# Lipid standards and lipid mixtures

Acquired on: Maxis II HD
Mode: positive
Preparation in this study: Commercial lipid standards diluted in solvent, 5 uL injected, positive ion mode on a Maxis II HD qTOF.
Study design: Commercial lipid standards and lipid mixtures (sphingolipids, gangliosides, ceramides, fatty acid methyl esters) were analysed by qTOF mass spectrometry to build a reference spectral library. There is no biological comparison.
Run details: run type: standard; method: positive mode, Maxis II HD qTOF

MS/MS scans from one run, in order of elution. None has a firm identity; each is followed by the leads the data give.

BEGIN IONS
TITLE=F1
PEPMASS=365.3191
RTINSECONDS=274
365.318 100 precursor
83.060 57 C4H7N2+
84.060 6
END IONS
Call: Tentative composition C22H41N2O2+. Class: Fatty Acyls. Confidence 0.81.
Ranked candidates for C22H41N2O2 [M]+: 1-(3-methylimidazol-3-ium-1-yl)ethyl hexadecanoate, CCCCCCCCCCCCCCCC(=O)OC(C)n1cc[n+](C)c1 (10%); none of these (90%)

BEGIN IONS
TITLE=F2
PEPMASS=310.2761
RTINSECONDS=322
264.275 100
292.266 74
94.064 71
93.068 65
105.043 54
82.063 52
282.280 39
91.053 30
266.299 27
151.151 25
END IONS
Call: Tentative composition C19H36NO2+.

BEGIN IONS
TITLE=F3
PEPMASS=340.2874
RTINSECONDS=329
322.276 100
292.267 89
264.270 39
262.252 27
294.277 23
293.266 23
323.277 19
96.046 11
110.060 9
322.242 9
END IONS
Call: Precursor loses H2O to 322.276. Fragments with one fitting formula: 96.046 C5H6NO+.

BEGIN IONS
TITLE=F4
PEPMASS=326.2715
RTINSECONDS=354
308.260 100 C19H34NO2+ (loss of H2O)
264.273 29
95.050 12 C6H7O+
110.097 11 C7H12N+
309.263 11
96.080 8 C6H10N+
94.078 8
83.084 7 C6H11+
97.084 7
148.143 6
END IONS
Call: Likely formula C19H35NO3 ([M+H]+, ion C19H36NO3+). Confidence 0.76.

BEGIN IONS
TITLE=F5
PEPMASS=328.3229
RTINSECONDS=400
310.312 100 C20H40NO+ (loss of H2O)
328.322 94 precursor
311.311 19
282.314 14 C19H40N+ (loss of CH2O2)
142.124 11 C8H16NO+
184.172 9
128.106 8 C7H14NO+
268.298 8 C18H38N+ (loss of C2H4O2)
212.198 5
83.086 5 C6H11+
END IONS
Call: Likely formula C20H41NO2 ([M+H]+, ion C20H42NO2+). Confidence 0.79.

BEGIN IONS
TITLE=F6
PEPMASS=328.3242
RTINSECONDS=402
328.323 100 precursor
310.310 80 C20H40NO+ (loss of H2O)
311.315 15
142.121 8
282.323 6
184.169 4 C11H22NO+
100.074 3
268.302 3 C18H38N+ (loss of C2H4O2)
114.090 3
135.121 3
END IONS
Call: Tentative composition C20H42NO2+. Confidence 0.88.

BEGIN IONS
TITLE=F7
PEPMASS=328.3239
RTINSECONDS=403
328.322 100 precursor
310.308 73 C20H40NO+ (loss of H2O)
142.125 24
97.069 15
282.316 14 C19H40N+ (loss of CH2O2)
97.100 11
156.136 10
170.154 10 C10H20NO+
128.106 8 C7H14NO+
267.737 7
END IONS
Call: [M+H]+ of C20H41NO2; a weak lead is 6-(tetradecylamino)hexanoic acid, CCCCCCCCCCCCCCNCCCCCC(=O)O or something close to it. Confidence 0.59.
Ranked candidates for C20H41NO2 [M+H]+: 6-(tetradecylamino)hexanoic acid, CCCCCCCCCCCCCCNCCCCCC(=O)O (59%); none of these (41%)

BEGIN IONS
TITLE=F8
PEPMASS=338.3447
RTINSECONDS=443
338.343 100 precursor
321.317 39 C22H41O+ (loss of NH3)
83.086 34 C6H11+
114.092 28 C6H12NO+
135.116 25 C10H15+
95.084 21
303.305 18 C22H39+ (loss of H2O + NH3)
237.218 18
198.184 14 C12H24NO+
247.249 13
END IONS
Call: Tentatively the lipid FA 22:1 amide (C22H43NO, [M+H]+). Confidence 0.61.

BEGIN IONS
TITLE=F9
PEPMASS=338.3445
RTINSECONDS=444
338.344 100 precursor
321.317 47 C22H41O+ (loss of NH3)
100.075 25 C5H10NO+
135.119 23
95.085 23 C7H11+
121.099 21
177.162 20
107.085 18 C8H11+
114.093 18
303.307 18 C22H39+ (loss of H2O + NH3)
END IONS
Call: Tentatively the lipid FA 22:1 amide (C22H43NO, [M+H]+). Confidence 0.58.

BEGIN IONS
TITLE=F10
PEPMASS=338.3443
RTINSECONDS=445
338.342 100 precursor
303.304 54 C22H39+ (loss of H2O + NH3)
97.101 46 C7H13+
321.316 37 C22H41O+ (loss of NH3)
135.117 29 C10H15+
128.107 27 C7H14NO+
83.082 27
97.066 26 C6H9O+
121.100 26 C9H13+
100.074 25
END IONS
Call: Tentatively the lipid FA 22:1 amide (C22H43NO, [M+H]+). Confidence 0.55.

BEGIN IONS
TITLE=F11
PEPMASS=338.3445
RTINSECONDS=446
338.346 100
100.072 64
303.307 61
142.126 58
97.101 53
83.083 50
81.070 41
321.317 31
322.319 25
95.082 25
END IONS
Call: Ion formula C22H44NO+; adduct and structure open. Some main peaks are unassigned, so the spectrum may be mixed.

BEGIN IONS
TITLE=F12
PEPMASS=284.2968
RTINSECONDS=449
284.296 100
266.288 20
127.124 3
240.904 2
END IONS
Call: Ion formula C18H38NO+; adduct and structure open.

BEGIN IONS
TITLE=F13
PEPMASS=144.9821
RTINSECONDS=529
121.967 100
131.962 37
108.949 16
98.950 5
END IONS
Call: Tentative composition C2H7ClO3P+. Some main peaks are unassigned, so the spectrum may be mixed.

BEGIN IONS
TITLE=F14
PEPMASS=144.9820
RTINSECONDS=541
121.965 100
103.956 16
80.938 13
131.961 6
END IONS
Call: Reads as inorganic or metal-containing ion. Confidence 0.80.

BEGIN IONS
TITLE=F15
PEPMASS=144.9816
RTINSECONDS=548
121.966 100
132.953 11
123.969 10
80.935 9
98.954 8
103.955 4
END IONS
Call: Reads as inorganic or metal-containing ion. A better scan would help confirm this. Confidence 0.66.

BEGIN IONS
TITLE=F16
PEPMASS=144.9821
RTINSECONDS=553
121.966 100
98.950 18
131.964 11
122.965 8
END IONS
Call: Reads as inorganic or metal-containing ion. A better scan would help confirm this. Confidence 0.78.

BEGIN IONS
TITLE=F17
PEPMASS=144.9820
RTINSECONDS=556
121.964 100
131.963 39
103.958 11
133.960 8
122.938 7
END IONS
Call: Reads as inorganic or metal-containing ion. Confidence 0.80.

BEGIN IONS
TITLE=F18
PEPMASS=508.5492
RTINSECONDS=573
508.548 100 precursor
256.265 11 C16H34NO+
284.296 4 C18H38NO+
88.075 2 C4H10NO+
285.300 2
85.099 1
257.265 1
116.108 1 C6H14NO+
102.091 1 C5H12NO+
END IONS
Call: [M+H]+ of C34H69NO; a weak lead is N-octadecylhexadecanamide, CCCCCCCCCCCCCCCCCCNC(=O)CCCCCCCCCCCCCCC or something close to it. Class: Fatty Acyls. Confidence 0.50.
Ranked candidates for C34H69NO [M+H]+: N-octadecylhexadecanamide, CCCCCCCCCCCCCCCCCCNC(=O)CCCCCCCCCCCCCCC (50%); N-hexadecyloctadecanamide, CCCCCCCCCCCCCCCCCC(=O)NCCCCCCCCCCCCCCCC (10%); none of these (40%)

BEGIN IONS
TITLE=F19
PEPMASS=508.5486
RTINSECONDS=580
508.548 100 precursor
256.264 11 C16H34NO+
284.296 7 C18H38NO+
88.075 2 C4H10NO+
102.090 2 C5H12NO+
257.267 2
285.299 1
116.107 1 C6H14NO+
85.102 1 C6H13+
340.358 1 C22H46NO+
END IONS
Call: [M+H]+ of C34H69NO; a weak lead is N-octadecylhexadecanamide, CCCCCCCCCCCCCCCCCCNC(=O)CCCCCCCCCCCCCCC or something close to it. Class: Fatty Acyls. Confidence 0.51.
Ranked candidates for C34H69NO [M+H]+: N-octadecylhexadecanamide, CCCCCCCCCCCCCCCCCCNC(=O)CCCCCCCCCCCCCCC (51%); N-hexadecyloctadecanamide, CCCCCCCCCCCCCCCCCC(=O)NCCCCCCCCCCCCCCCC (10%); none of these (39%)

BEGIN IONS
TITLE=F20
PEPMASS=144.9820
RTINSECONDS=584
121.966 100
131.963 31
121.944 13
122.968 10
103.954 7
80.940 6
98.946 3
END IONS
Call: Reads as inorganic or metal-containing ion. Confidence 0.80.

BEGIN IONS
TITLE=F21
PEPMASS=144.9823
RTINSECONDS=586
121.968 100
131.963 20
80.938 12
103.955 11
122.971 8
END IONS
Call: Reads as inorganic or metal-containing ion. Confidence 0.80.

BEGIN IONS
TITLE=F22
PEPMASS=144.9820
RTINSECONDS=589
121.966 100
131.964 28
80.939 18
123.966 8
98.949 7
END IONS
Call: Tentative composition C2H7ClO3P+. Some main peaks are unassigned, so the spectrum may be mixed.

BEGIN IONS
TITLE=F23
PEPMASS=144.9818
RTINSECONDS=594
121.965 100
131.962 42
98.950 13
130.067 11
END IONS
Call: Tentative composition C2H7ClO3P+. Some main peaks are unassigned, so the spectrum may be mixed.

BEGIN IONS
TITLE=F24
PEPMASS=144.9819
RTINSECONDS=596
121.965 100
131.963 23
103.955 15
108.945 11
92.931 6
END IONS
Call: Reads as inorganic or metal-containing ion. Confidence 0.80.

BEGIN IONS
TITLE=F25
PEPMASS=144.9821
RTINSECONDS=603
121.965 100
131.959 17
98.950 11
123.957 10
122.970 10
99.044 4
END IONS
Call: Reads as inorganic or metal-containing ion. Confidence 0.80.

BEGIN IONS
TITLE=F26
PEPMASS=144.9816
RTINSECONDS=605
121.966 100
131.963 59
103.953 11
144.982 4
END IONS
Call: Reads as inorganic or metal-containing ion. Confidence 0.80.

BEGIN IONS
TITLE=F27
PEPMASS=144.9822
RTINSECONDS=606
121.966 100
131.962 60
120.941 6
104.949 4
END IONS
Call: Tentative composition C2H7ClO3P+. Some main peaks are unassigned, so the spectrum may be mixed.

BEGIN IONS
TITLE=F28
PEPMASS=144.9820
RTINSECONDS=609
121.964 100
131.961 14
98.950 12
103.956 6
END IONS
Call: Reads as inorganic or metal-containing ion. Confidence 0.80.

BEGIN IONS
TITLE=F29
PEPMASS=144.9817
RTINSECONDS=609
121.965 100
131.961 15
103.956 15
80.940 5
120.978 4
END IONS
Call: Reads as inorganic or metal-containing ion. Confidence 0.80.

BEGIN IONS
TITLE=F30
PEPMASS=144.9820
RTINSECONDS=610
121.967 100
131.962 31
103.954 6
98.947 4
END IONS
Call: Reads as inorganic or metal-containing ion. Confidence 0.80.
